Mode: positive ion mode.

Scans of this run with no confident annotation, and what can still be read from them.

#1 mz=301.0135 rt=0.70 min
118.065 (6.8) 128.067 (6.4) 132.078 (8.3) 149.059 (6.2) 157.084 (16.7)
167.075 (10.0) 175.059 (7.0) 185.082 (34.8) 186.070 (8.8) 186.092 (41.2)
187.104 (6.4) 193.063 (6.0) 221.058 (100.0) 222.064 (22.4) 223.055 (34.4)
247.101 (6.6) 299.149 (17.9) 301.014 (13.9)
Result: Neutral losses: SO3 to 221.058. By mass alone: 118.065 C8H8N+.

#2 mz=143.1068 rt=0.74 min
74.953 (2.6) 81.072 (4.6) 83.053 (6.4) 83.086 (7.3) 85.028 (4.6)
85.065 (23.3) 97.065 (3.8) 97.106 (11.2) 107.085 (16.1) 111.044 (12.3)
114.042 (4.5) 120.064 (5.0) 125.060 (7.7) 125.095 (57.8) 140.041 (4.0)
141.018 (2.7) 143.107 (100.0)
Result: Ion C8H15O2+, likely [M+H]+ of C8H14O2; structure open. This scan alone may not settle the call.
Candidates for C8H14O2 [M+H]+, with the chance of each: CCCC1CCCC(=O)O1 (32%); gamma-Octanolactone, CCCCC1CCC(=O)O1 (22%); 3,4-diethyloxolan-2-one, CCC1COC(=O)C1CC (4%); other (42%)
Annotated peaks: 83.086 C6H11+; 85.028 C4H5O2+; 85.065 C5H9O+; 97.065 C6H9O+; 107.085 C8H11+; 125.095 C8H13O+; 143.107 C8H15O2+ (precursor)

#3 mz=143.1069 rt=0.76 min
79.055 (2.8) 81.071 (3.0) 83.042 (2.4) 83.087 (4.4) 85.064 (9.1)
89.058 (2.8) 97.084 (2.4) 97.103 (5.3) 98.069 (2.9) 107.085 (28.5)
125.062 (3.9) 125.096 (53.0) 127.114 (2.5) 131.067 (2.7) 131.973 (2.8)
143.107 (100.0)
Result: Ion C8H15O2+, likely [M+H]+ of C8H14O2; structure open. This scan alone may not settle the call.
Candidates for C8H14O2 [M+H]+, with the chance of each: gamma-Octanolactone, CCCCC1CCC(=O)O1 (9%); 3,6-Octanedione, CCC(=O)CCC(=O)CC (4%); 6-methylheptane-2,5-dione, CC(=O)CCC(=O)C(C)C (3%); 3-methylheptane-2,6-dione, CC(=O)CCC(C)C(C)=O (3%); 2,5-Octanedione, CCCC(=O)CCC(C)=O (3%); other (78%)
Annotated peaks: 79.055 C6H7+; 81.071 C6H9+; 107.085 C8H11+; 125.096 C8H13O+; 143.107 C8H15O2+ (precursor)

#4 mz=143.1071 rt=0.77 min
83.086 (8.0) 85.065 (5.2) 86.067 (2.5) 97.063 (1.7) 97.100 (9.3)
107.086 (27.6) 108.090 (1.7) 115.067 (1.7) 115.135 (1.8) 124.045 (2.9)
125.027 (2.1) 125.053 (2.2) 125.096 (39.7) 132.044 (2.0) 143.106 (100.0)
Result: Ion C8H15O2+, likely [M+H]+ of C8H14O2; structure open. This scan alone may not settle the call.
Candidates for C8H14O2 [M+H]+, with the chance of each: gamma-Octanolactone, CCCCC1CCC(=O)O1 (8%); 3,6-Octanedione, CCC(=O)CCC(=O)CC (3%); 6-methylheptane-2,5-dione, CC(=O)CCC(=O)C(C)C (3%); 3-methylheptane-2,6-dione, CC(=O)CCC(C)C(C)=O (3%); 2,5-Octanedione, CCCC(=O)CCC(C)=O (3%); other (80%)
Annotated peaks: 83.086 C6H11+; 85.065 C5H9O+; 107.086 C8H11+; 125.096 C8H13O+; 143.106 C8H15O2+ (precursor)

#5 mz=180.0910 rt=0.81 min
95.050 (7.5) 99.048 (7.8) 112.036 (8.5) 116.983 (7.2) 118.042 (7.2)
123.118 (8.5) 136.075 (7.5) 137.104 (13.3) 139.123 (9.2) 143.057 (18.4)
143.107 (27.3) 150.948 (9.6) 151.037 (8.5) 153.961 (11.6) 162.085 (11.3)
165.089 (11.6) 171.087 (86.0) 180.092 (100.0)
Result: Unknown.

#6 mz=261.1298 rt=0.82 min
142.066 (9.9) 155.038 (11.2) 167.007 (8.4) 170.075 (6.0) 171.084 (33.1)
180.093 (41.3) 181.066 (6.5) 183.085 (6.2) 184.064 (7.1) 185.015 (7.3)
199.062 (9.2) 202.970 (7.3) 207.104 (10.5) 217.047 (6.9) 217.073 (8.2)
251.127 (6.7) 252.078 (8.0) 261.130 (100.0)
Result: Ion formula probably C10H22NaO6+. Another ion of the same compound would help confirm this.

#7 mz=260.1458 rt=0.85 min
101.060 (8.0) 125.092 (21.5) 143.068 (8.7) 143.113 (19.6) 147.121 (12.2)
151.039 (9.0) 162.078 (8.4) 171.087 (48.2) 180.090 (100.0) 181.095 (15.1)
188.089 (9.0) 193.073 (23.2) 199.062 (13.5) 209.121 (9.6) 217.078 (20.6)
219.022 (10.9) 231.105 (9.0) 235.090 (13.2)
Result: No annotation.

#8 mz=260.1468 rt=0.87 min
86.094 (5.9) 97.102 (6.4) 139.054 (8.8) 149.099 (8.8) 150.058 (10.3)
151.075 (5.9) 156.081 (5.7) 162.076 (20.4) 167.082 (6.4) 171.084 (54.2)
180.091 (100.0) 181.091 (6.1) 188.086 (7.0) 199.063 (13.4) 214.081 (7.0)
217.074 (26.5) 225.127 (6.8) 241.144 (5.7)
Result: By mass alone: 156.081 C11H10N+, 97.102 C7H13+.

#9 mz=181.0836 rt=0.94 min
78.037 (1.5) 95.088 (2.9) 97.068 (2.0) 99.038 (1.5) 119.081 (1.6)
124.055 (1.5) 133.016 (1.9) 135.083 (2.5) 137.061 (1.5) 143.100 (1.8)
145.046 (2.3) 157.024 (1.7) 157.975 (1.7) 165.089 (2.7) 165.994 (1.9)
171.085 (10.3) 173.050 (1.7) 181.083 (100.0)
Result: Ion formula probably C8H14NaO3+. This scan alone may not settle the call.

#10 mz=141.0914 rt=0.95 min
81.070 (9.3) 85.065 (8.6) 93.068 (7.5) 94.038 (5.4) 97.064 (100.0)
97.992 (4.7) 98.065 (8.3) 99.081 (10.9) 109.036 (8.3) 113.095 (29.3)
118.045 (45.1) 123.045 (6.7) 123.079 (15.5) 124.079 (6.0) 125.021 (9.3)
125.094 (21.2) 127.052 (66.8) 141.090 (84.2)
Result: Ion formula C8H13O2+; adduct and structure open. This scan alone may not settle the call.

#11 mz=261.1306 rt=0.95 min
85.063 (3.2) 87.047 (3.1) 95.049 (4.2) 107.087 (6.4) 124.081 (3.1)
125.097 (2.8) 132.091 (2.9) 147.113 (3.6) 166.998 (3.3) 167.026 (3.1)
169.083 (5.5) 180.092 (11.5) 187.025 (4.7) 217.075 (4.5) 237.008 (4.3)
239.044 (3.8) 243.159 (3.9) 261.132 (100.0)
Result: Ion formula C10H22NaO6+; adduct and structure open. Another ion of the same compound would help confirm this.

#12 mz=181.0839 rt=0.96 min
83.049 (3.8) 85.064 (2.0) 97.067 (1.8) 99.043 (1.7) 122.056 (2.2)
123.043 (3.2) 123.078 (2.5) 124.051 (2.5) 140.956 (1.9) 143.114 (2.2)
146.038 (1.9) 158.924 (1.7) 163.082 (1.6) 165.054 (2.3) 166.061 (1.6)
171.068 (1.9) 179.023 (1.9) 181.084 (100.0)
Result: Ion formula probably C8H14NaO3+. This scan alone may not settle the call.

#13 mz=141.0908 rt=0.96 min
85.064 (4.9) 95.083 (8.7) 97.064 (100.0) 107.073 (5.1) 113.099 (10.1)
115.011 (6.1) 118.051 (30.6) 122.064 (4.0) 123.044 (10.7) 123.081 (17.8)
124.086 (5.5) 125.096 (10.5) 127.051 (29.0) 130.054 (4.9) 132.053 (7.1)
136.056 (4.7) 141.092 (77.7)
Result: Ion formula C8H13O2+; adduct and structure open. This scan alone may not settle the call.
Annotated peaks: 85.064 C5H9O+; 97.064 C6H9O+; 123.081 C8H11O+; 141.092 C8H13O2+ (precursor)

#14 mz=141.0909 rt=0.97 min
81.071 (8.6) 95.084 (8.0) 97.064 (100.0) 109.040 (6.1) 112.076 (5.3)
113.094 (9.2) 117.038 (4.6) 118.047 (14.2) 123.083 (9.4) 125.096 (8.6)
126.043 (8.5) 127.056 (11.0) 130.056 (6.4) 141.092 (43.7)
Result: Ion formula C8H13O2+; adduct and structure open. This scan alone may not settle the call.
Annotated peaks: 81.071 C6H9+; 97.064 C6H9O+; 141.092 C8H13O2+ (precursor)

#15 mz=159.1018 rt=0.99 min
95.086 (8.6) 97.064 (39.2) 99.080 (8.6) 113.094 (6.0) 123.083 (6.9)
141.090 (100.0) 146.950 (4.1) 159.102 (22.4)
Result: Ion C8H15O3+, likely [M+H]+ of C8H14O3; structure open. This scan alone may not settle the call.
Annotated peaks: 95.086 C7H11+; 97.064 C6H9O+; 99.080 C6H11O+; 141.090 C8H13O2+; 159.102 C8H15O3+ (precursor)

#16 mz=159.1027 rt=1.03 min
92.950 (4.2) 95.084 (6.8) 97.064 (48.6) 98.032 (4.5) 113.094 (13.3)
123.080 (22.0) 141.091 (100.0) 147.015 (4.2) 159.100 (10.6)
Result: Neutral losses: H2O to 141.091. By mass alone: 141.091 C8H13O2+.

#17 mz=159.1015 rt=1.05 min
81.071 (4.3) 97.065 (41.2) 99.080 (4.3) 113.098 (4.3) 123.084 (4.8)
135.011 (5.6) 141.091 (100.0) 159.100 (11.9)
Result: Ion C8H15O3+, likely [M+H]+ of C8H14O3; structure open. This scan alone may not settle the call.
Annotated peaks: 97.065 C6H9O+; 99.080 C6H11O+; 141.091 C8H13O2+

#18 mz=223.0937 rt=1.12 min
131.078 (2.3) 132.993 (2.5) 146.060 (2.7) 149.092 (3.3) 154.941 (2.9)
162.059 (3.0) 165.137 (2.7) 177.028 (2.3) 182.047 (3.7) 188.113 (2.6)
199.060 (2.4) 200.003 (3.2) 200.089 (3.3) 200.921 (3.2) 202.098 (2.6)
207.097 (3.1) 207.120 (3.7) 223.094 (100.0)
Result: Ion formula probably C10H16NaO4+. This scan alone may not settle the call.

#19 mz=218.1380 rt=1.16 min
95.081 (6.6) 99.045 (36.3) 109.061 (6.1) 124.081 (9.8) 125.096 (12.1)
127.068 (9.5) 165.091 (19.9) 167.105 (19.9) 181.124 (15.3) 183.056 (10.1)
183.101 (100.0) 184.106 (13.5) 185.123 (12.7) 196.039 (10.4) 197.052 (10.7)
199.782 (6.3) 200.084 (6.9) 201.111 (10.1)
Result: Ion formula C10H20NO4+; adduct and structure open. This scan alone may not settle the call.

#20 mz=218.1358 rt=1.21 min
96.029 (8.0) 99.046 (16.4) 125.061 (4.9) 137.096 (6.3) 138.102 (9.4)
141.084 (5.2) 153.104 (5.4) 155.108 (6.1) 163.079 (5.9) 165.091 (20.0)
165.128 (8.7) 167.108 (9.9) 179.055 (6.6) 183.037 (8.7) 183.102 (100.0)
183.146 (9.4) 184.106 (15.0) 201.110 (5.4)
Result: By mass alone: 138.102 C7H12N3+.

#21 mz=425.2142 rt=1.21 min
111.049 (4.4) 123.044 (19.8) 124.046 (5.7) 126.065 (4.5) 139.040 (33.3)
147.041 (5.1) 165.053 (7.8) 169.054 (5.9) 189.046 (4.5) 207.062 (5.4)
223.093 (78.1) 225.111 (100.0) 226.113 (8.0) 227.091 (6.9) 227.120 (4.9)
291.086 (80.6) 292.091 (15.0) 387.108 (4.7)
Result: Ion formula probably C20H34NaO8+. This scan alone may not settle the call.
Annotated peaks: 123.044 C7H7O2+; 139.040 C7H7O3+; 165.053 C7H10NaO3+; 223.093 C10H16NaO4+; 225.111 C10H18NaO4+; 227.091 C11H15O5+

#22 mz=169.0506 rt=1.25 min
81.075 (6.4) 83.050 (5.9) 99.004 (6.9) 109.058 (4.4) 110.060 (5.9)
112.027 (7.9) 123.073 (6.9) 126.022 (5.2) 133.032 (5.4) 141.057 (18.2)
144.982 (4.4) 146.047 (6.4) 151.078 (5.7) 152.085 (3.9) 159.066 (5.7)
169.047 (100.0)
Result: Neutral losses: CO to 141.057, C3H2O3 to 83.050. By mass alone: 83.050 C5H7O+.

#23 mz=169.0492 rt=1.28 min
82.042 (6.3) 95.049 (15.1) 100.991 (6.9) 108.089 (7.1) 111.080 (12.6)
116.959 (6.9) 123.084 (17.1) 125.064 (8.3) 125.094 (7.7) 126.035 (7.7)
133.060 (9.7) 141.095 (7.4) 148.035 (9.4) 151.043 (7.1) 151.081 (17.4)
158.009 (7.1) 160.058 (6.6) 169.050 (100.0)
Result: Ion formula probably C8H9O4+.

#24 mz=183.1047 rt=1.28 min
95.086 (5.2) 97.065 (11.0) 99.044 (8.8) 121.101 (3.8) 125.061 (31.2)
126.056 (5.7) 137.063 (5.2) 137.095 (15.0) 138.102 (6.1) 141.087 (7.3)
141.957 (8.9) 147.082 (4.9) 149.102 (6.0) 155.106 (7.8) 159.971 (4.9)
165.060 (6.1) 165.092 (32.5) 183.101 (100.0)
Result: Neutral losses: C2H6O to 137.063.

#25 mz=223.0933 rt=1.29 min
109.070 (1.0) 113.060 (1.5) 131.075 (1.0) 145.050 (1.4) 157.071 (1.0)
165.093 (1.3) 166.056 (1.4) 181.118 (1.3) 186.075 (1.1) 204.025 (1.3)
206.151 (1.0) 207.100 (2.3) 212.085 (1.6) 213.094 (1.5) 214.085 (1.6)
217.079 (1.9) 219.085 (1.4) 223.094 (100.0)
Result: Ion formula probably C10H16NaO4+. This scan alone may not settle the call.
